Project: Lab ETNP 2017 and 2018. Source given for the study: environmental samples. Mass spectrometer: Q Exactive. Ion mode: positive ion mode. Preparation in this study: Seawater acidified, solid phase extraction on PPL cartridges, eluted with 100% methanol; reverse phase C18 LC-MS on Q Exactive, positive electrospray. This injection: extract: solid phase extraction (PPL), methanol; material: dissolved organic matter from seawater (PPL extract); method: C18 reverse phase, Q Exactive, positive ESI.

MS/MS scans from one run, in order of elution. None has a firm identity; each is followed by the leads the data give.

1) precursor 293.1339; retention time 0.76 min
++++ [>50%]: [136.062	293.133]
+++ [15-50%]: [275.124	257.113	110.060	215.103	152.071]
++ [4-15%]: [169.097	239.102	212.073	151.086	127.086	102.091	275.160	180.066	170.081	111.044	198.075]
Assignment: Precursor loses H2O to 275.124, 2 H2O to 257.113. Best ion formula, uncertain: C11H21N2O7+.
Ranked candidates for C11H20N2O7 [M+H]+: CC(=O)NC1C(O)OC(C)C(NC(=O)C(O)CO)C1O: 9%; agropine, NC(=O)CCC1NCC(C(O)C(O)C(O)CO)OC1=O: 3%; not listed: 88%

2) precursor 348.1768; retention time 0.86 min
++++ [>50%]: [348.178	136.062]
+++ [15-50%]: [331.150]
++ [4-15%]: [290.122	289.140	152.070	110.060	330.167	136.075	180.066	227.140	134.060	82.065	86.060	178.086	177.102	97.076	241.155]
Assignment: Precursor loses NH3 to 331.150, H2O to 330.167. The ion is C14H26N3O7+. This ion alone may not settle the call.

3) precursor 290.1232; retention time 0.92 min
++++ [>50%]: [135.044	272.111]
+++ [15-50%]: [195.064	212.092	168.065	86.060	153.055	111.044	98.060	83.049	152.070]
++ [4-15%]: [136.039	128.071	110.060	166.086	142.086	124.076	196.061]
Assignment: Precursor loses C6H10O5 to 128.071, C6H12O6 to 110.060. Likely formula C12H19NO7 ([M+H]+, ion C12H20NO7+).

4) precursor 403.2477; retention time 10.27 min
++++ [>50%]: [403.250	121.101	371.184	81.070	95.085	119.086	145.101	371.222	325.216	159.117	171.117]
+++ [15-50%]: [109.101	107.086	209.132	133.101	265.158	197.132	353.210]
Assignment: Precursor loses CH4O to 371.222. Likely formula C24H34O5 ([M+H]+, ion C24H35O5+).
Ranked candidates: Gamabufotalin, CC12CCC(O)CC1CCC1C2C(O)CC2(C)C(c3ccc(=O)oc3)CCC12O as [M+H]+: 16%; COC1CC2C=CC3C4CC2(C(C)=CC(C)C(C(C)O)OC1=O)C3C(O)C(C)C4O as [M+H-H2O]+: 4%; not listed: 80%

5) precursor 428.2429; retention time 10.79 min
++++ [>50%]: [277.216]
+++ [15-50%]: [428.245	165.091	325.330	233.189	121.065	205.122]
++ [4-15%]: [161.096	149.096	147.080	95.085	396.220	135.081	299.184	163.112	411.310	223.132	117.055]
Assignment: Best ion formula, uncertain: C25H34NO5+.

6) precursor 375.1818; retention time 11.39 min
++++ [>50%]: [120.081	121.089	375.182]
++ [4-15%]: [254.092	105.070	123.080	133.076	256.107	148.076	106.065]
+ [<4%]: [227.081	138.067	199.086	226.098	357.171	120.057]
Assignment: Likely formula C22H22N4O2 ([M+H]+, ion C22H23N4O2+).
Ranked candidates for C22H22N4O2 [M+H]+: 4,6-bis[(2,4-dimethylphenyl)diazenyl]benzene-1,3-diol, Cc1ccc(N=Nc2cc(N=Nc3ccc(C)cc3C)c(O)cc2O)c(C)c1: 10%; Cc1ccc(NN=c2ccc(=O)c(=NNc3ccc(C)cc3C)c2=O)c(C)c1: 10%; not listed: 80%

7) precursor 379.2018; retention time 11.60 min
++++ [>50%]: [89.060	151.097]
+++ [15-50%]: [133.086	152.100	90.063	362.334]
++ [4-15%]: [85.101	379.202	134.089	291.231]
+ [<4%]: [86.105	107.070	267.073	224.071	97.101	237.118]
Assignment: Best ion formula, uncertain: C23H27N2O3+.
